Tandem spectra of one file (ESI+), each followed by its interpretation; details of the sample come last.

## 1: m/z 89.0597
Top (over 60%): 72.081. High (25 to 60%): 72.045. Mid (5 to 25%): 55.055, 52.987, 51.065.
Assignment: Tentative composition C4H9O2+. This scan alone may not settle the call. Some main peaks are unassigned, so the spectrum may be mixed. Elutes at 265 s. CE 40.

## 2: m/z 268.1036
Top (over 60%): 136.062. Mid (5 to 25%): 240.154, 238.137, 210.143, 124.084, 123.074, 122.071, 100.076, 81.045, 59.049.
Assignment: Tentatively Adenosine, Nc1ncnc2c1ncn2C1OC(CO)C(O)C1O or a related isomer (C10H13N5O4, [M+H]+). The spectrum may be mixed. Elutes at 268 s. CE 40.
Peak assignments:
59.049 = C3H7O+
81.045 = C4H5N2+
100.076 = C5H10NO+
122.071 = C6H8N3+
136.062 = C5H6N5+
Candidates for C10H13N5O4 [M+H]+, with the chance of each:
21% Adenosine, Nc1ncnc2c1ncn2C1OC(CO)C(O)C1O
79% other

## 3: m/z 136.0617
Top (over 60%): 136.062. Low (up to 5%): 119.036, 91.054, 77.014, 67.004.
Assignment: Tentative composition C5H6N5+. Elutes at 273 s. CE 40.
Peak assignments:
77.014 = C4HN2+ (CH5N3 lost)
119.036 = C5H3N4+ (NH3 lost)
136.062 = C5H6N5+ (precursor)

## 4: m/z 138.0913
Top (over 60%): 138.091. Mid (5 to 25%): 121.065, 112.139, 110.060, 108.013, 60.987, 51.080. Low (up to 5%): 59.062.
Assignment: Ion C8H12NO+, likely [M+H]+ of C8H11NO; structure open. The spectrum may be mixed. Elutes at 273 s. CE 40.

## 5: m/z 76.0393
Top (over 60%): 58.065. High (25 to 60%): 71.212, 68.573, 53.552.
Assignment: The ion is C2H6NO2+. This scan alone may not settle the call. Some main peaks are unassigned, so the spectrum may be mixed. Elutes at 275 s. CE 40.

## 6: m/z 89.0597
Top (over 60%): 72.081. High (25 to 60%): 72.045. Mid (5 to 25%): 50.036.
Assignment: Tentative composition C4H9O2+. Some main peaks are unassigned, so the spectrum may be mixed. Elutes at 277 s. CE 40.

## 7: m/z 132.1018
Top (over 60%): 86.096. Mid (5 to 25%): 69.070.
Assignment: Tentatively Leucine, CC(C)CC(N)C(=O)O or a related isomer (C6H13NO2, [M+H]+). Class: Carboxylic acids and derivatives. Elutes at 278 s. CE 40.
Peak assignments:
69.070 = C5H9+ (CH5NO2 lost)
86.096 = C5H12N+ (CH2O2 lost)
Candidates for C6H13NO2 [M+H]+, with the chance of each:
27% Leucine, CC(C)CC(N)C(=O)O
10% Isoleucine, CCC(C)C(N)C(=O)O
63% other

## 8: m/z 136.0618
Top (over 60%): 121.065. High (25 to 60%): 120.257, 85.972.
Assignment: Tentative composition C5H6N5+. This scan alone may not settle the call. Some main peaks are unassigned, so the spectrum may be mixed. Elutes at 285 s. CE 40.

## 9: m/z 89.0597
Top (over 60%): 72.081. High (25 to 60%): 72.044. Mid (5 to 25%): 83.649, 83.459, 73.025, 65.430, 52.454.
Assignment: Tentative composition C4H9O2+. Some main peaks are unassigned, so the spectrum may be mixed. Elutes at 288 s. CE 40.

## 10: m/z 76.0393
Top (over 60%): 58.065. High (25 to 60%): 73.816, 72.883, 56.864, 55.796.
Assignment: The ion is C2H6NO2+. This scan alone may not settle the call. Some main peaks are unassigned, so the spectrum may be mixed. Elutes at 289 s. CE 40.

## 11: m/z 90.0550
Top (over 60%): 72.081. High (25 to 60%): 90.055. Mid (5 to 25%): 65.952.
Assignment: Tentative composition C3H8NO2+. Some main peaks are unassigned, so the spectrum may be mixed. Elutes at 292 s. CE 40.

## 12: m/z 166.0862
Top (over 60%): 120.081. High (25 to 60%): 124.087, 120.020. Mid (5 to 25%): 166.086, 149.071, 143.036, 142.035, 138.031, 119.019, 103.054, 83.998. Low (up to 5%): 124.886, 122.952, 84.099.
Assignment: Ion C9H12NO2+, likely [M+H]+ of C9H11NO2; structure open. This scan alone may not settle the call. The spectrum may be mixed. Elutes at 296 s. CE 40.
Peak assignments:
103.054 = C8H7+ (CH5NO2 lost)
120.020 = C7H4O2+•
120.081 = C8H10N+ (CH2O2 lost)
166.086 = C9H12NO2+ (precursor)
Candidates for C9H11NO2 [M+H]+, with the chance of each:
19% Phenylalanine, NC(Cc1ccccc1)C(=O)O
81% other

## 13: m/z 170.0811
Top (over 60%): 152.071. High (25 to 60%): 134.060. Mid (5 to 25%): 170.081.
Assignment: Likely pyridoxine, Cc1ncc(CO)c(CO)c1O or a close isomer (C8H11NO3, [M+H]+). Class: Pyridines and derivatives. Elutes at 297 s. CE 40.
Peak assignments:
134.060 = C8H8NO+ (2 H2O lost)
152.071 = C8H10NO2+ (H2O lost)
170.081 = C8H12NO3+ (precursor)
Candidates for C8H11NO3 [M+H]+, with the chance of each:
46% pyridoxine, Cc1ncc(CO)c(CO)c1O
54% other

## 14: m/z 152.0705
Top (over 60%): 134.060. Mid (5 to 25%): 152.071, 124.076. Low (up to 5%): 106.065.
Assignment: The ion is C8H10NO2+. Elutes at 299 s. CE 40.
Peak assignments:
106.065 = C7H8N+ (CH2O2 lost)
124.076 = C7H10NO+ (CO lost)
134.060 = C8H8NO+ (H2O lost)
152.071 = C8H10NO2+ (precursor)
Candidates, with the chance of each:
30% pyridoxine, Cc1ncc(CO)c(CO)c1O as [M+H-H2O]+
7% 2-Amino-3-methylbenzoic acid, Cc1cccc(C(=O)O)c1N as [M+H]+
4% N-Methylanthranilic Acid, CNc1ccccc1C(=O)O as [M+H]+
59% other

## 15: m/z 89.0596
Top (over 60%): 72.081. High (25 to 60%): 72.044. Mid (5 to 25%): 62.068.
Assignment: Tentative composition C4H9O2+. Some main peaks are unassigned, so the spectrum may be mixed. The spectrum may be mixed. Elutes at 300 s. CE 40.

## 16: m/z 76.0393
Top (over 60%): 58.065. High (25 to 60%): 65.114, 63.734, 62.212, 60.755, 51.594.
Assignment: Tentative composition C2H6NO2+. This scan alone may not settle the call. Some main peaks are unassigned, so the spectrum may be mixed. Elutes at 301 s. CE 40.

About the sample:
Source: Mus musculus
Instrument: Thermo Q Exactive Plus Orbitrap
Genotype: wild type
Time: 16 hours
Dose: 20 ng/mL
Treatment: IL-4
Material: bone marrow-derived macrophages
This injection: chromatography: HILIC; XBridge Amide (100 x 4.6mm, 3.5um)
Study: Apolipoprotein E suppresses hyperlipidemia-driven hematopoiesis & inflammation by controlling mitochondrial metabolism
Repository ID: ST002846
